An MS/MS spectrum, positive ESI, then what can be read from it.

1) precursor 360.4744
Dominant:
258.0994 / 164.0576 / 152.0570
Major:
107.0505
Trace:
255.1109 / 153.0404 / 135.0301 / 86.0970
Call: Low-mass fragments fit 86.0970 C5H12N+. No confident formula. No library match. Eluted at 3.4 min.

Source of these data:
Source given for the study: food metagenome
MS platform: maXis
Study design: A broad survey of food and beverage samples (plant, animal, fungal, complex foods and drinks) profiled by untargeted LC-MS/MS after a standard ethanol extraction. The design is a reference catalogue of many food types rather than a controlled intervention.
Sample metadata: material: Bamboo_shoots_cooked_fat_added_in_cooking; food category: food_source_plant; extract: ethanol-water (19:1); method: C18 reverse phase UHPLC, ESI positive, Bruker maXis impact HD; setting: solid material, frozen
Title: GFOP - Food - Beverage - Data set 1
